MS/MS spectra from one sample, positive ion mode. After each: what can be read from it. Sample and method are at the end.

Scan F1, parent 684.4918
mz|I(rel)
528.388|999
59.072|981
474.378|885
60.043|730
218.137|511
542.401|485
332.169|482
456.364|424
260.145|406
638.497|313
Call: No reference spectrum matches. No formula scored well. Fragments with one fitting formula: 60.043 C2H6NO+. Retention time: 685 s.

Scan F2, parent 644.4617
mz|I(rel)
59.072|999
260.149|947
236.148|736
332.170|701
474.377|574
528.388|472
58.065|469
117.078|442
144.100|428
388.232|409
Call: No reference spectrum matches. No formula scored well. Fragments with one fitting formula: 58.065 C3H8N+. Retention time: 684 s.

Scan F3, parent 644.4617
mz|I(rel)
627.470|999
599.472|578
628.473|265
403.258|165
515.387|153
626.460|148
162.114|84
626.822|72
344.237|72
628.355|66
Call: Best ion formula, uncertain: C37H62N3O6+. Retention time: 681 s.

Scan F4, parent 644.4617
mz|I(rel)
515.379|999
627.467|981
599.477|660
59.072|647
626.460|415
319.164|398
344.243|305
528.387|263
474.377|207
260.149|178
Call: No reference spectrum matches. No formula scored well. Retention time: 684 s.

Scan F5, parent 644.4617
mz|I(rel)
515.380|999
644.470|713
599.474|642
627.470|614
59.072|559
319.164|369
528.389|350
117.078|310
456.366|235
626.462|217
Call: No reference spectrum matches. No formula scored well. Retention time: 686 s.

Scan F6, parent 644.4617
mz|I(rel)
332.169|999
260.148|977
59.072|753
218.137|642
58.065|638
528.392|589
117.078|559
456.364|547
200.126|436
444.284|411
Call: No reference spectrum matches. No formula scored well. Fragments with one fitting formula: 58.065 C3H8N+. Retention time: 681 s.

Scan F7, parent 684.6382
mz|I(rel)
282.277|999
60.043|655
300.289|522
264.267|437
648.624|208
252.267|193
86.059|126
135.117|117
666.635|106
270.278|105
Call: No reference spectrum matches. Candidate ion formulas, none certain: C44H82N3O2+ 0.40. Fragments with one fitting formula: 135.117 C10H15+, 86.059 C4H8NO+, 60.043 C2H6NO+. Retention time: 672 s.

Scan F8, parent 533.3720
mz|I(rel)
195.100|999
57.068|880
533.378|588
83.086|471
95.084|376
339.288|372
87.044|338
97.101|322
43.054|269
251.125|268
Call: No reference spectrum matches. No formula scored well. Fragments with one fitting formula: 97.101 C7H13+, 87.044 C4H7O2+, 83.086 C6H11+, 43.054 C3H7+. Retention time: 676 s.

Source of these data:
Sample origin: Penicillium atrosanguineum
Instrument: 6545 Q-TOF LC/MS
Preparation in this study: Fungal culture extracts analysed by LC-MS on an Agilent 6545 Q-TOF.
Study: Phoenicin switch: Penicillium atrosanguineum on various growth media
